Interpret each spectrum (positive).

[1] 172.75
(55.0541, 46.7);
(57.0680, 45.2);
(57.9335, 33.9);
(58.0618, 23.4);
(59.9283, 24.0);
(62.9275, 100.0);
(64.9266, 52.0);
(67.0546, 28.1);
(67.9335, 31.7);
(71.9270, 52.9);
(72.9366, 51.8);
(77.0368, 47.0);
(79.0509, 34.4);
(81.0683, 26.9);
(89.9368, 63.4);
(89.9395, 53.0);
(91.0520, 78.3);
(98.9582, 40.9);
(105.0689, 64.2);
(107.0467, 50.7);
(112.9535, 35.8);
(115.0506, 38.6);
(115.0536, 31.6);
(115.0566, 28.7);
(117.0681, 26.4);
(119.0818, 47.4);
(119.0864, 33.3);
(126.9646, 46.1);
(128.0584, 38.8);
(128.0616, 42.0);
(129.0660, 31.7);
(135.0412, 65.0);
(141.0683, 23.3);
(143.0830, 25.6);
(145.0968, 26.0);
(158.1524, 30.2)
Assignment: Formula: undetermined. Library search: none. RT = 29.0 min

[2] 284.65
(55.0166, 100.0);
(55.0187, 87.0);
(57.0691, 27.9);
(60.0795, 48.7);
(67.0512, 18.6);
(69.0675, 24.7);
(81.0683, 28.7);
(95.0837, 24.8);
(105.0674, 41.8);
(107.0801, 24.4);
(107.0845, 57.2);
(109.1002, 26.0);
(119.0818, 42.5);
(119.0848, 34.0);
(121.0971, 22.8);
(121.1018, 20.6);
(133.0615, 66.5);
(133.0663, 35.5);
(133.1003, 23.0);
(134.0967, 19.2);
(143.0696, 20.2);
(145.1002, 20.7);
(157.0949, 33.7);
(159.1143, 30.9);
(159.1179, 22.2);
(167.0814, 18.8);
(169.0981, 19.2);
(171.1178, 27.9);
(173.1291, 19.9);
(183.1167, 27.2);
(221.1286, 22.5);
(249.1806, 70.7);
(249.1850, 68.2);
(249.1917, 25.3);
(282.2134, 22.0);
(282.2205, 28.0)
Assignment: Formula: undetermined. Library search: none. RT = 29.0 min

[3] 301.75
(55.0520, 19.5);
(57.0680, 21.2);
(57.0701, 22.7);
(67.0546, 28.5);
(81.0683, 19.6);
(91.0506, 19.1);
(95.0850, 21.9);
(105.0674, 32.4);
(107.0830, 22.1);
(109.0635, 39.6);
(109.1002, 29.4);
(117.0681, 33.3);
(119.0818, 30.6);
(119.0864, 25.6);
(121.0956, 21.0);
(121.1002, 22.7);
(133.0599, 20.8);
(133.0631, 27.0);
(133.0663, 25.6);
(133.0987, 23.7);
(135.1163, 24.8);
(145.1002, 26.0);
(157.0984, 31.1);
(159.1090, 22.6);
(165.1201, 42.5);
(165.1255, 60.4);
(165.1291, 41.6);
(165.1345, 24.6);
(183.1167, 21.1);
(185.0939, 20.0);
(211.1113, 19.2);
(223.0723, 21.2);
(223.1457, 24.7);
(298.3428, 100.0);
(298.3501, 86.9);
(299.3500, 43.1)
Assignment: Low-mass fragments fit 67.0546 C5H7+, 57.0701 C4H9+. Formula: undetermined. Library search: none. RT = 29.0 min

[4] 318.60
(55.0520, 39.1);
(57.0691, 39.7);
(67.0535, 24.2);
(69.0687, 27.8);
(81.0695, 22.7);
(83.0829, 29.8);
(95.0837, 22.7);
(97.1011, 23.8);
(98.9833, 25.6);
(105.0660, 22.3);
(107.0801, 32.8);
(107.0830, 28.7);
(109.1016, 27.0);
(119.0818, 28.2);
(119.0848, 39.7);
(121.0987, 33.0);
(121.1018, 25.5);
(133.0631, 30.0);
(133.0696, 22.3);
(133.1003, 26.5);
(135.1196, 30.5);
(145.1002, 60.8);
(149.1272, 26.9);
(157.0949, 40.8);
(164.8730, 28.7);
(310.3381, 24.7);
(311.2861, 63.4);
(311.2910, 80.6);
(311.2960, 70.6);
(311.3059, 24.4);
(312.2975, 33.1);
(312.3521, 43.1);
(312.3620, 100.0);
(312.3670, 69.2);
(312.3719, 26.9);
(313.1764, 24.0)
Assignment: Low-mass fragments fit 109.1016 C8H13+, 105.0660 C3H9N2O2+, 97.1011 C7H13+, 81.0695 C6H9+. Formula: undetermined. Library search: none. RT = 29.0 min

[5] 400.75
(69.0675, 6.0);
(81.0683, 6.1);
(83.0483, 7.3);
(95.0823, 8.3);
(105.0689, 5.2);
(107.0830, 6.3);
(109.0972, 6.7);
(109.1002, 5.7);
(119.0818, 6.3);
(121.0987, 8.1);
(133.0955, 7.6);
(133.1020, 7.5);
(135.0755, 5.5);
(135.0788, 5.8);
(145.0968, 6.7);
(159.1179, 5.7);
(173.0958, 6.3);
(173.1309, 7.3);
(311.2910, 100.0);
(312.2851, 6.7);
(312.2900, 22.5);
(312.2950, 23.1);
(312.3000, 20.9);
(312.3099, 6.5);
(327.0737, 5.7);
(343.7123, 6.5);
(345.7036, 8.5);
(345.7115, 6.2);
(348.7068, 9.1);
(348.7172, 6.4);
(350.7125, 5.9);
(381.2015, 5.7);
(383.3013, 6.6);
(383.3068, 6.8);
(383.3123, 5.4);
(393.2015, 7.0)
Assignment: Low-mass fragments fit 173.0958 C12H13O+, 119.0818 C4H11N2O2+. Formula: undetermined. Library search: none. RT = 29.0 min

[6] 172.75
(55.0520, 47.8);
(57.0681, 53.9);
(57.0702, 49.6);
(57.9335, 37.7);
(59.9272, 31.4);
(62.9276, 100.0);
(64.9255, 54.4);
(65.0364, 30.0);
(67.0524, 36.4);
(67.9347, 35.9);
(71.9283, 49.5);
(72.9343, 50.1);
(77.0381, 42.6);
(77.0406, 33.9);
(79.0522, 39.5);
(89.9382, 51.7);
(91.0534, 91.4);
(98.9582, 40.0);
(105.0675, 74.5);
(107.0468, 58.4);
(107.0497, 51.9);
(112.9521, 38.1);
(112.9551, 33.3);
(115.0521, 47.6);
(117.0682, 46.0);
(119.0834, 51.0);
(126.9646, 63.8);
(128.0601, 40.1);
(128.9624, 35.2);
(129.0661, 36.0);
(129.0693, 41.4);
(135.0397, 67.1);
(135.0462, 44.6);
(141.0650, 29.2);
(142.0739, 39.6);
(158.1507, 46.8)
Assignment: Formula: undetermined. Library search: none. RT = 29.0 min

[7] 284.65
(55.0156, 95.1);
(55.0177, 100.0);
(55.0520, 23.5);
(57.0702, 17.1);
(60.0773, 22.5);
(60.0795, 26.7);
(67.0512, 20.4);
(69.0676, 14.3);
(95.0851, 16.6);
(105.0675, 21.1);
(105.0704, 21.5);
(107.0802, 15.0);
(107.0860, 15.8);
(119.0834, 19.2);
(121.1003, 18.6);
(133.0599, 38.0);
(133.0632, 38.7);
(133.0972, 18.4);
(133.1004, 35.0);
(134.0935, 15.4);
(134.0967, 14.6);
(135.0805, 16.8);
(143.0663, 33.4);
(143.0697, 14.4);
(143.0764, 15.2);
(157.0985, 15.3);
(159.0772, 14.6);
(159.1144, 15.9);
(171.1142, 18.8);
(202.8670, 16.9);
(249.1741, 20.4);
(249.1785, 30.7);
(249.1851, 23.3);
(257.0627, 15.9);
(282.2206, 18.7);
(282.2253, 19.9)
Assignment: Low-mass fragments fit 57.0702 C4H9+, 55.0177 C3H3O+. Formula: undetermined. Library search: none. RT = 29.0 min

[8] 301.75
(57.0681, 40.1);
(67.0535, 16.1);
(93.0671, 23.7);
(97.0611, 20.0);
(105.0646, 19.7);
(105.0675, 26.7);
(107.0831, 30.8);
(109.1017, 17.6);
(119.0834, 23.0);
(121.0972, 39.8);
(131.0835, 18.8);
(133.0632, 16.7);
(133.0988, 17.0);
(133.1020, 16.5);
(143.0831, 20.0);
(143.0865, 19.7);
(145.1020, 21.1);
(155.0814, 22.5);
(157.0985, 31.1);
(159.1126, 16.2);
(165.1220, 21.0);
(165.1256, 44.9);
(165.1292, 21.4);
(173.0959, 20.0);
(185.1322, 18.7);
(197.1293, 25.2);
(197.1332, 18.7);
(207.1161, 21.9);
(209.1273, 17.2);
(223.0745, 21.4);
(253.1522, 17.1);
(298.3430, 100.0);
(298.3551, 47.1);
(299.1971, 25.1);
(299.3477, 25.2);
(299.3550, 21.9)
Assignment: Formula: undetermined. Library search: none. RT = 29.0 min

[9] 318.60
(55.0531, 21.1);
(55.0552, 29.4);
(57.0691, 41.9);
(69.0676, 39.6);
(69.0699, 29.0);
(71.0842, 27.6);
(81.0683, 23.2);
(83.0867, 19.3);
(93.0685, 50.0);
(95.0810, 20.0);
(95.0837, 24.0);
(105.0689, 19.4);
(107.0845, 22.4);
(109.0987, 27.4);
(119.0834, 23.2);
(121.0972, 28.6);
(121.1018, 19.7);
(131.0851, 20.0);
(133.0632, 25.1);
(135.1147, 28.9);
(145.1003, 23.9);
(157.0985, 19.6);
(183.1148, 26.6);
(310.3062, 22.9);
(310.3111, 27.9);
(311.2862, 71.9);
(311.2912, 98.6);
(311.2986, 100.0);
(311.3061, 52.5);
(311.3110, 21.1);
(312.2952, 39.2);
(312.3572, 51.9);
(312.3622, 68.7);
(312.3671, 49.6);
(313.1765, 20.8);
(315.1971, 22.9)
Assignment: Low-mass fragments fit 69.0699 C5H9+. Formula: undetermined. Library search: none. RT = 29.0 min

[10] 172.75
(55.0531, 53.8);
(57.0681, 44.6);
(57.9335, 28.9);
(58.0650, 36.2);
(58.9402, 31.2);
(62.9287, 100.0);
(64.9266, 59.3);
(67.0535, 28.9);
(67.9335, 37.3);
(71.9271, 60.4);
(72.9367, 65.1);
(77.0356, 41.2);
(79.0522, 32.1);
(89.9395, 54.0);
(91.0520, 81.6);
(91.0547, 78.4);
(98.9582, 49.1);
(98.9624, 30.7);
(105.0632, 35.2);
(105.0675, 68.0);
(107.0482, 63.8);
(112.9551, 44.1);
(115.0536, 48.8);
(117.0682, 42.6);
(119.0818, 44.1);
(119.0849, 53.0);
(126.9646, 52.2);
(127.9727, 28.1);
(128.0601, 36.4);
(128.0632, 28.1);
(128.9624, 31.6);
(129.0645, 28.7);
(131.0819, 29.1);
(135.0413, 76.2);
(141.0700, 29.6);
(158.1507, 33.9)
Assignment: Formula: undetermined. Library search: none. RT = 29.0 min

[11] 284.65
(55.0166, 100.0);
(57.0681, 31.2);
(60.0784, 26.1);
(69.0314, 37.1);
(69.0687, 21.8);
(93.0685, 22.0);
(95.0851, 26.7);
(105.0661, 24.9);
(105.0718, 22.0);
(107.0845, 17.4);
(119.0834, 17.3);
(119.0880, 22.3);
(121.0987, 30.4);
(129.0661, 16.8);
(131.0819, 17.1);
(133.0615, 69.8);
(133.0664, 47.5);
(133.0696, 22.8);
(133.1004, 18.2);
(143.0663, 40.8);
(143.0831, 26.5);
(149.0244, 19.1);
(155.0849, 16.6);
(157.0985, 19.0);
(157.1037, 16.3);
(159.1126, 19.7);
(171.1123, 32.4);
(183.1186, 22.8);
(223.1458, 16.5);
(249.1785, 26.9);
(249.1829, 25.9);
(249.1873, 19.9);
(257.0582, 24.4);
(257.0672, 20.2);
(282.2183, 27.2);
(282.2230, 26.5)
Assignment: Formula: undetermined. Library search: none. RT = 29.0 min

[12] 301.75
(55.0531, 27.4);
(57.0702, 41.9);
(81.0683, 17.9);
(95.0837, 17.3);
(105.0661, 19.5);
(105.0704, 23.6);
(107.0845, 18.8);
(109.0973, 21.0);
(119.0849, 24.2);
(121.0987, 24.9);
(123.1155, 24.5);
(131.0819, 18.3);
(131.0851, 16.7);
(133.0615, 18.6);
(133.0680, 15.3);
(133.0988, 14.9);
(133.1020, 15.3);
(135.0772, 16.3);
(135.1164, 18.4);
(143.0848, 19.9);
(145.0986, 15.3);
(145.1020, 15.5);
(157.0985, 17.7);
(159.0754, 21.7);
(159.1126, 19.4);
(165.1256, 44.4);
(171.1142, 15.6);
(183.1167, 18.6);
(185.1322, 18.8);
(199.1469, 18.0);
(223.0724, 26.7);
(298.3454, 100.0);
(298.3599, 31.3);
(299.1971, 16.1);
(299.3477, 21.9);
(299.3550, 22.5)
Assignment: Low-mass fragments fit 57.0702 C4H9+. Formula: undetermined. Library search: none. RT = 29.0 min

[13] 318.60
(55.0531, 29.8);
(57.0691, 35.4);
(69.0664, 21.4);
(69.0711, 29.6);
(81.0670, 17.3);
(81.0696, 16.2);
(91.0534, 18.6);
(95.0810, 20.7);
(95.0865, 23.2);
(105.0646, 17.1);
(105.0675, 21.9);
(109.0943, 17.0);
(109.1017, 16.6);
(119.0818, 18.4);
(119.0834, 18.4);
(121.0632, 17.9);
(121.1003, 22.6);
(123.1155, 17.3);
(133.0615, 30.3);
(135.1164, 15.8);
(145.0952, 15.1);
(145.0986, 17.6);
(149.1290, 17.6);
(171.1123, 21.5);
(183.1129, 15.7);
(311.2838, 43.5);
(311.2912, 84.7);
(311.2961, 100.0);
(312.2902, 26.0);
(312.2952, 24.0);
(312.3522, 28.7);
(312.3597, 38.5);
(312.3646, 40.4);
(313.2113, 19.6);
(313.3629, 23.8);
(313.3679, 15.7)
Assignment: Low-mass fragments fit 109.1017 C8H13+, 81.0696 C6H9+. Formula: undetermined. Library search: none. RT = 29.0 min

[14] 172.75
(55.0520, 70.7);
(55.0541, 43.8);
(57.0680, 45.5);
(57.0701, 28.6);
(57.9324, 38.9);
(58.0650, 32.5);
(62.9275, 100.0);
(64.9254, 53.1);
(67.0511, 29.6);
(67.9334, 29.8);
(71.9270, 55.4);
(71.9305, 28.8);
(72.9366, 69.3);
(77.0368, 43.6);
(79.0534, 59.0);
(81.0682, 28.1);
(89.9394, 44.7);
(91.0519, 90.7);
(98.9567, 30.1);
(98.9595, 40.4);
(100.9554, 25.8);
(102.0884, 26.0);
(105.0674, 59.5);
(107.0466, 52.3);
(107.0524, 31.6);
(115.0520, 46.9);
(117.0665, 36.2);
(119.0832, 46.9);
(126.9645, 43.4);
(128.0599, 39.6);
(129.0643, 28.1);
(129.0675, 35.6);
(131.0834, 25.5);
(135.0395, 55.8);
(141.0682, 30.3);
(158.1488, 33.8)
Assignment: Formula: undetermined. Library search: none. RT = 29.0 min

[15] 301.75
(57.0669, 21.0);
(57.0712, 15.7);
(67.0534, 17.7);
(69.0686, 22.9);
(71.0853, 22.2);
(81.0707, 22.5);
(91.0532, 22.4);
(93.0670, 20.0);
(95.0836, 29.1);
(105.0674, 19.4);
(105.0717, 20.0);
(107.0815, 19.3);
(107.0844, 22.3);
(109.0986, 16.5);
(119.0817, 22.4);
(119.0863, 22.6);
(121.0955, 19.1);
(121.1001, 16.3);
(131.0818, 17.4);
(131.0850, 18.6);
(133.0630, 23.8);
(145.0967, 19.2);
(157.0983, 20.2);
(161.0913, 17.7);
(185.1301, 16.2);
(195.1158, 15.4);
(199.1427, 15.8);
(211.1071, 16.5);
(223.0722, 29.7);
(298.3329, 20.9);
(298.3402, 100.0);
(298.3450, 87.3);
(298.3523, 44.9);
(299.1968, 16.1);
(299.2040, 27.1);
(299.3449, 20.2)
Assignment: Low-mass fragments fit 71.0853 C5H11+. Formula: undetermined. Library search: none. RT = 29.0 min

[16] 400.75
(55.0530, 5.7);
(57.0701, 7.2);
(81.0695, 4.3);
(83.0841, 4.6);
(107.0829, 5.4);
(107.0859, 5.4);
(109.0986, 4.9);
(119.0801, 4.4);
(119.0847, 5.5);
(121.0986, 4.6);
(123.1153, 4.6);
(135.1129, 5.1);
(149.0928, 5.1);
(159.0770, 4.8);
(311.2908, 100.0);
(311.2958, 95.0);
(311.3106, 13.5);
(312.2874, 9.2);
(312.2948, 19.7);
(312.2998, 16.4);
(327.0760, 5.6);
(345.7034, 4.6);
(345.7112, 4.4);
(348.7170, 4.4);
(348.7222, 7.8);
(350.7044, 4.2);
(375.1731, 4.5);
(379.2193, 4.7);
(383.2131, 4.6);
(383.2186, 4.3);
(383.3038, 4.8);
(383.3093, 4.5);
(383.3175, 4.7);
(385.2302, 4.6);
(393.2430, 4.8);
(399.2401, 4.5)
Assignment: Low-mass fragments fit 135.1129 C5H15N2O2+, 107.0859 C8H11+, 57.0701 C4H9+. Formula: undetermined. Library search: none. RT = 29.0 min

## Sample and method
Species named by the depositors: Water
Study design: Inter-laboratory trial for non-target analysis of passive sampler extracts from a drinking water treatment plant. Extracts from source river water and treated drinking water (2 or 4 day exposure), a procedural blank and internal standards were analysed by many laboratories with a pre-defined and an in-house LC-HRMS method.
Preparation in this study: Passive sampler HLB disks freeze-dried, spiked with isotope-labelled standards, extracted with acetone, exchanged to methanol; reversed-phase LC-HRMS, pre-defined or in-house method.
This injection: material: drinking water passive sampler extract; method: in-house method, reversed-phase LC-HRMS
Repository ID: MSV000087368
